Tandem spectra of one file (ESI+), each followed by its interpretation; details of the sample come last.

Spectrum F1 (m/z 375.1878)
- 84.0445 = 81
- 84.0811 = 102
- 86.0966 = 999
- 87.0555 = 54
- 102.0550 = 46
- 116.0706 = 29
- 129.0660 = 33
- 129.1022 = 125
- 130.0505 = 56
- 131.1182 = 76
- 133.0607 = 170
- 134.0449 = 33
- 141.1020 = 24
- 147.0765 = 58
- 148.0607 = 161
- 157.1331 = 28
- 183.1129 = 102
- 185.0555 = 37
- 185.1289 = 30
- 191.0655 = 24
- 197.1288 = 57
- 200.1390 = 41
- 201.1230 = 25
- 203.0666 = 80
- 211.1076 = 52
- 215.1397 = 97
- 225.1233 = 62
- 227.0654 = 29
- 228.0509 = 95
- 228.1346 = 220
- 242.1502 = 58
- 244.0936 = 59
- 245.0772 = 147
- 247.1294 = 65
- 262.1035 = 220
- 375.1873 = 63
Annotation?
C15H27N4O7+; most likely C15H26N4O7 as [M+H]+. No structure assigned. (p = 0.96). Observed at 1.1 min.
Ranked candidates for C15H26N4O7 [M+H]+: Leu-Asn-Glu, CC(C)CC(N)C(=O)NC(CC(N)=O)C(=O)NC(CCC(=O)O)C(=O)O 27%; Ile-Asn-Glu, CCC(C)C(N)C(=O)NC(CC(N)=O)C(=O)NC(CCC(=O)O)C(=O)O 6%; none of these 67%
Fragment ions: 84.0445: C4H6NO+; 84.0811: C5H10N+; 86.0966: C5H12N+; 87.0555: C3H7N2O+; 102.0550: C4H8NO2+; 129.1022: C6H13N2O+; 130.0505: C5H8NO3+; 131.1182: C6H15N2O+; 133.0607: C4H9N2O3+; 147.0765: C5H11N2O3+; 148.0607: C5H10NO4+; 183.1129: C9H15N2O2+; 197.1288: C10H17N2O2+; 200.1390: C9H18N3O2+; 203.0666: C7H11N2O5+; 211.1076: C10H15N2O3+; 215.1397: C10H19N2O3+; 225.1233: C11H17N2O3+; 228.0509: C9H10NO6+; 228.1346: C10H18N3O3+; 242.1502: C11H20N3O3+; 244.0936: C9H14N3O5+; 245.0772: C9H13N2O6+; 247.1294: C10H19N2O5+; 262.1035: C9H16N3O6+; 375.1873: precursor

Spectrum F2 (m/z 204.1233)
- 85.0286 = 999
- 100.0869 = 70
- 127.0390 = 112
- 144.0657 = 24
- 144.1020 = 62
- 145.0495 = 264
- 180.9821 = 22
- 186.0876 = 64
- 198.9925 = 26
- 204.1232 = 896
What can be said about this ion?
Precursor loses C3H9N to 145.0495. Formula candidates: C9H18NO4+ (71% of fragment height). Assuming C9H18NO4+: fragments: 145.0495 C6H9O4+, 144.1020 C7H14NO2+, 127.0390 C6H7O3+, 85.0286 C4H5O2+. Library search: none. Observed at 0.8 min.

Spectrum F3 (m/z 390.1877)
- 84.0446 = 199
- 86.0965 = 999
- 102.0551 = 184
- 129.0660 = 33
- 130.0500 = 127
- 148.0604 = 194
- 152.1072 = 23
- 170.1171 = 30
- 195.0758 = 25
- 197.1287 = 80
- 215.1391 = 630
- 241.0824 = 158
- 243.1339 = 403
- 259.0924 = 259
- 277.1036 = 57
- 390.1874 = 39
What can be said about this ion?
Tentatively Leu-Glu-Glu, CC(C)CC(N)C(=O)NC(CCC(=O)O)C(=O)NC(CCC(=O)O)C(=O)O or a related isomer (C16H27N3O8, [M+H]+). (p = 0.52). Observed at 1.5 min.
Ranked candidates for C16H27N3O8 [M+H]+: Leu-Glu-Glu, CC(C)CC(N)C(=O)NC(CCC(=O)O)C(=O)NC(CCC(=O)O)C(=O)O 40%; Ile-Glu-Glu, CCC(C)C(N)C(=O)NC(CCC(=O)O)C(=O)NC(CCC(=O)O)C(=O)O 6%; none of these 54%
Fragment ions: 84.0446: C4H6NO+; 86.0965: C5H12N+; 102.0551: C4H8NO2+; 130.0500: C5H8NO3+; 148.0604: C5H10NO4+; 197.1287: C10H17N2O2+; 215.1391: C10H19N2O3+; 241.0824: C10H13N2O5+; 243.1339: C11H19N2O4+; 259.0924: C10H15N2O6+; 277.1036: C10H17N2O7+; 390.1874: precursor

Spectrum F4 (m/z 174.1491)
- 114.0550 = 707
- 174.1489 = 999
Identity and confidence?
Best ion formula, uncertain: C9H20NO2+. Observed at 1.2 min.

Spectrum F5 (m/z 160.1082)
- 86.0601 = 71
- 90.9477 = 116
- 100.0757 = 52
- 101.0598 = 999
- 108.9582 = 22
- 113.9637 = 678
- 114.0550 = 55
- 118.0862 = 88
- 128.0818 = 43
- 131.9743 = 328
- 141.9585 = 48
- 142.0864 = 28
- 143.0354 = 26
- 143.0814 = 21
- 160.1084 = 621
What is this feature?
Ion formula C6H14N3O2+; adduct and structure open. This scan alone may not settle the call. Observed at 1.1 min.

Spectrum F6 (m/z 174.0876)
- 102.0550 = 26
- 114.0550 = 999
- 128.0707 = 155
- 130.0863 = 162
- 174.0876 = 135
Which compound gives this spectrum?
C6H12N3O3+; most likely C6H11N3O3 as [M+H]+. No structure assigned. (p = 0.81). Observed at 0.7 min.
Ranked candidates for C6H11N3O3 [M+H]+: 2-oxoarginine, N=C(N)NCCCC(=O)C(=O)O 34%; none of these 66%
Fragment ions: 114.0550: C5H8NO2+ (CH4N2O lost); 174.0876: precursor

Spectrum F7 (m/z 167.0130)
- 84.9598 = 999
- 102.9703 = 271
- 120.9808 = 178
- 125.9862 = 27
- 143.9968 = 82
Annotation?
Likely inorganic or metal-containing ion. (p = 0.80). Observed at 1.4 min.

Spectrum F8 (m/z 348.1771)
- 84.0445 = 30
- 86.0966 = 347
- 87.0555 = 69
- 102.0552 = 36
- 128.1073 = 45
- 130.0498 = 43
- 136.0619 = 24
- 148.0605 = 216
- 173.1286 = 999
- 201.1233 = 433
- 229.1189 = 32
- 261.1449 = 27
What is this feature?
C14H26N3O7+; most likely C14H25N3O7 as [M+H]+. No structure assigned. (p = 0.99). Observed at 1.6 min.
Ranked candidates for C14H25N3O7 [M+H]+: Leu-Ser-Glu, CC(C)CC(N)C(=O)NC(CO)C(=O)NC(CCC(=O)O)C(=O)O 17%; none of these 83%
Fragment ions: 86.0966: C5H12N+; 87.0555: C3H7N2O+; 128.1073: C7H14NO+; 130.0498: C5H8NO3+; 148.0605: C5H10NO4+; 173.1286: C8H17N2O2+; 201.1233: C9H17N2O3+

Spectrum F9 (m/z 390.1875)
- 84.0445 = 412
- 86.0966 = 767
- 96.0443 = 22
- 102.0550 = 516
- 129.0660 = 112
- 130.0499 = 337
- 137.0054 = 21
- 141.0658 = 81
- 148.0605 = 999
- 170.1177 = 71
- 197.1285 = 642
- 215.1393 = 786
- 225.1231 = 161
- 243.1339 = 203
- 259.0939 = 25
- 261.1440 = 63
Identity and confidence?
Tentatively Glu-Leu-Glu, CC(C)CC(NC(=O)C(N)CCC(=O)O)C(=O)NC(CCC(=O)O)C(=O)O or a related isomer (C16H27N3O8, [M+H]+). (p = 0.63). Observed at 1.7 min.
Ranked candidates for C16H27N3O8 [M+H]+: Glu-Leu-Glu, CC(C)CC(NC(=O)C(N)CCC(=O)O)C(=O)NC(CCC(=O)O)C(=O)O 63%; Glu-Ile-Glu, CCC(C)C(NC(=O)C(N)CCC(=O)O)C(=O)NC(CCC(=O)O)C(=O)O 4%; none of these 33%
Fragment ions: 84.0445: C4H6NO+; 86.0966: C5H12N+; 102.0550: C4H8NO2+; 129.0660: C5H9N2O2+; 130.0499: C5H8NO3+; 141.0658: C6H9N2O2+; 148.0605: C5H10NO4+; 170.1177: C9H16NO2+; 197.1285: C10H17N2O2+; 215.1393: C10H19N2O3+; 225.1231: C11H17N2O3+; 243.1339: C11H19N2O4+; 261.1440: C11H21N2O5+

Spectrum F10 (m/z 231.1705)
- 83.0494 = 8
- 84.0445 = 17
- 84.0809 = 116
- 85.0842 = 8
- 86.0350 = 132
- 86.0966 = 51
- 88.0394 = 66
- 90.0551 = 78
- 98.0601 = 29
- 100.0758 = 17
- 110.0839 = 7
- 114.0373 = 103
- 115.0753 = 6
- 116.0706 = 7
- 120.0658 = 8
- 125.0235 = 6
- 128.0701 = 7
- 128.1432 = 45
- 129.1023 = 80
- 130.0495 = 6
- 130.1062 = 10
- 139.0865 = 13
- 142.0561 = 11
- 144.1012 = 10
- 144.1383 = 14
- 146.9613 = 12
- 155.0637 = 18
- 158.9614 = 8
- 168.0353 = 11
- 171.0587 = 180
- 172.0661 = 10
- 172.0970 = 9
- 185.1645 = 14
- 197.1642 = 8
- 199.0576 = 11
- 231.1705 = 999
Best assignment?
Best ion formula, uncertain: C11H23N2O3+. This spectrum alone may not be enough to confirm it. (p = 0.70). Observed at 1.1 min.
Fragment ions: 83.0494: C5H7O+; 84.0445: C4H6NO+; 84.0809: C5H10N+; 86.0966: C5H12N+; 88.0394: C3H6NO2+; 90.0551: C3H8NO2+; 98.0601: C5H8NO+; 100.0758: C5H10NO+; 120.0658: C4H10NO3+; 128.1432: C8H18N+; 129.1023: C6H13N2O+; 144.1012: C7H14NO2+ (C4H9NO lost); 144.1383: C8H18NO+ (C3H5NO2 lost); 172.0970: C8H14NO3+ (C3H9N lost); 185.1645: C10H21N2O+ (CH2O2 lost); 231.1705: precursor

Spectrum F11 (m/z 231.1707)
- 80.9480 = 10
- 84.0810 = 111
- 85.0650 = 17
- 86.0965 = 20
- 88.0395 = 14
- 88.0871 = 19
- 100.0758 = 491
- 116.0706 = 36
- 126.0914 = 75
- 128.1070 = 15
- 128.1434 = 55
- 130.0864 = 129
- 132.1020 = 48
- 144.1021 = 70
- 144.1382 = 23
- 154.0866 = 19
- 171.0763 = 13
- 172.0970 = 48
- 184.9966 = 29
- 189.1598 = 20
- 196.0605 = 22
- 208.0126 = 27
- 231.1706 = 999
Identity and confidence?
C11H23N2O3+; most likely C11H22N2O3 as [M+H]+. No structure assigned. (p = 0.80). Observed at 0.7 min.
Fragment ions: 84.0810: C5H10N+; 86.0965: C5H12N+; 100.0758: C5H10NO+; 116.0706: C5H10NO2+; 126.0914: C7H12NO+; 128.1434: C8H18N+; 130.0864: C6H12NO2+; 132.1020: C6H14NO2+ (C5H9NO lost); 144.1021: C7H14NO2+ (C4H9NO lost); 144.1382: C8H18NO+ (C3H5NO2 lost); 172.0970: C8H14NO3+ (C3H9N lost); 189.1598: C9H21N2O2+ (C2H2O lost); 231.1706: precursor

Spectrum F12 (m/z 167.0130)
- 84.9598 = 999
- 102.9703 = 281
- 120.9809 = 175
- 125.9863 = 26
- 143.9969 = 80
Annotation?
Likely inorganic or metal-containing ion. (p = 0.80). Observed at 1.8 min.

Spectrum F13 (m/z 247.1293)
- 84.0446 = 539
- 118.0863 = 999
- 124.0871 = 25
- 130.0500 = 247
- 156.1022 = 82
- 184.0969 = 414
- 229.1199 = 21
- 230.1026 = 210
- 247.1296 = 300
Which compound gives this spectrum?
[M+H]+ of C10H18N2O5, probably gamma-glutamylvaline, CC(C)C(NC(=O)CCC(N)C(=O)O)C(=O)O. Class: Carboxylic acids and derivatives. (p = 0.72). Observed at 1.2 min.
Ranked candidates for C10H18N2O5 [M+H]+: gamma-glutamylvaline, CC(C)C(NC(=O)CCC(N)C(=O)O)C(=O)O 72%; 2-amino-5-[[(1S)-1-carboxybutyl]amino]-5-oxopentanoic acid, CCCC(NC(=O)CCC(N)C(=O)O)C(=O)O 8%; none of these 20%
Fragment ions: 84.0446: C4H6NO+; 118.0863: C5H12NO2+ from *NC(C(=O)O)C(C)C; 130.0500: C5H8NO3+ from *C(=O)CCC(N)C(=O)O; 156.1022: C8H14NO2+ (C2H5NO3 lost); 184.0969: C9H14NO3+ (CH5NO2 lost); 230.1026: C10H16NO5+ (NH3 lost); 247.1296: precursor

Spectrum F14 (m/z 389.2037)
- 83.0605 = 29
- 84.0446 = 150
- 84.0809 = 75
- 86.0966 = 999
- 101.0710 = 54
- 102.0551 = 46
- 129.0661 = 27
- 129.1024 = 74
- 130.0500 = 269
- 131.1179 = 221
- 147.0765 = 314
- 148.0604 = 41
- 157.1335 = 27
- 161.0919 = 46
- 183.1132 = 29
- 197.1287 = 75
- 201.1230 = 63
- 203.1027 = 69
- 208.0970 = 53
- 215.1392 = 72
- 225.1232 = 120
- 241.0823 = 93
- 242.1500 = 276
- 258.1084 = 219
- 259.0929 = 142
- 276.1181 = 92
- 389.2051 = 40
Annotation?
Tentatively Leu-Glu-Gln, CC(C)CC(N)C(=O)NC(CCC(=O)O)C(=O)NC(CCC(N)=O)C(=O)O or a related isomer (C16H28N4O7, [M+H]+). (p = 0.51). Observed at 1.2 min.
Fragment ions: 84.0446: C4H6NO+; 84.0809: C5H10N+; 86.0966: C5H12N+; 101.0710: C4H9N2O+; 102.0551: C4H8NO2+; 129.1024: C6H13N2O+; 130.0500: C5H8NO3+; 131.1179: C6H15N2O+; 147.0765: C5H11N2O3+; 148.0604: C5H10NO4+; 161.0919: C6H13N2O3+; 197.1287: C10H17N2O2+; 201.1230: C9H17N2O3+; 203.1027: C8H15N2O4+; 208.0970: C11H14NO3+; 215.1392: C10H19N2O3+; 225.1232: C11H17N2O3+; 241.0823: C10H13N2O5+; 242.1500: C11H20N3O3+; 258.1084: C10H16N3O5+; 259.0929: C10H15N2O6+; 389.2051: precursor

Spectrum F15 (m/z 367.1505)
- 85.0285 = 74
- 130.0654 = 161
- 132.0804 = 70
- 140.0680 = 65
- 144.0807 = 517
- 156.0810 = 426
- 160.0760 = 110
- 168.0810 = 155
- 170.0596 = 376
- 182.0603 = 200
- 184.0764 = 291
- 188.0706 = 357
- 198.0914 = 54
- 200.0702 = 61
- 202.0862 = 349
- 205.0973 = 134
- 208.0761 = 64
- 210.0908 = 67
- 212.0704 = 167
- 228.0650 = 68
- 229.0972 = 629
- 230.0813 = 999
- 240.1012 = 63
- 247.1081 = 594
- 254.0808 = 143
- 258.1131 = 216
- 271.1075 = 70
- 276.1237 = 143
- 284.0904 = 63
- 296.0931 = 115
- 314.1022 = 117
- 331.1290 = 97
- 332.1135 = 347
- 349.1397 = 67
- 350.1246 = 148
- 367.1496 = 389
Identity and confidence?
[M+H]+ of C17H22N2O7; probably 1-beta-D-Glucopyranosyl-L-tryptophan, NC(Cc1cn(C2OC(CO)C(O)C(O)C2O)c2ccccc12)C(=O)O or a near isomer. (p = 0.75). Observed at 1.5 min.
Ranked candidates for C17H22N2O7 [M+H]+: Tryptophan 2-C-mannoside, NC(Cc1c(C2OC(CO)C(O)C(O)C2O)[nH]c2ccccc12)C(=O)O 30%; O=C(O)C1Cc2c([nH]c3ccccc23)C(C(O)C(O)C(O)C(O)CO)N1 12%; 1-beta-D-Glucopyranosyl-L-tryptophan, NC(Cc1cn(C2OC(CO)C(O)C(O)C2O)c2ccccc12)C(=O)O 10%; none of these 48%
Fragment ions: 85.0285: C4H5O2+; 130.0654: C9H8N+; 132.0804: C9H10N+; 144.0807: C10H10N+; 156.0810: C11H10N+; 160.0760: C10H10NO+; 168.0810: C12H10N+; 170.0596: C11H8NO+; 182.0603: C12H8NO+; 184.0764: C12H10NO+; 188.0706: C11H10NO2+; 198.0914: C13H12NO+; 200.0702: C12H10NO2+; 202.0862: C12H12NO2+; 205.0973: C11H13N2O2+; 208.0761: C14H10NO+; 210.0908: C14H12NO+; 229.0972: C13H13N2O2+; 230.0813: C13H12NO3+; 240.1012: C15H14NO2+; 247.1081: C13H15N2O3+; 254.0808: C15H12NO3+; 258.1131: C15H16NO3+; 271.1075: C15H15N2O3+ (C2H8O4 lost); 276.1237: C15H18NO4+ (C2H5NO3 lost); 314.1022: C17H16NO5+ (2 H2O + NH3 lost); 331.1290: C17H19N2O5+ (2 H2O lost); 332.1135: C17H18NO6+ (H2O + NH3 lost); 349.1397: C17H21N2O6+ (H2O lost); 350.1246: C17H20NO7+ (NH3 lost); 367.1496: precursor

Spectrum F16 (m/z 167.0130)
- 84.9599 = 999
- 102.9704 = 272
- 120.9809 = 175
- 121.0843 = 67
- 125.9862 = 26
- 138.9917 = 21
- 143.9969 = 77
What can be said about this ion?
Likely inorganic or metal-containing ion. (p = 0.80). Observed at 1.6 min.

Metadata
Study organism: Coral
Acquired on: Q Exactive
Study: Coral Organelles
Tags: Coral, non-targted metabolomics
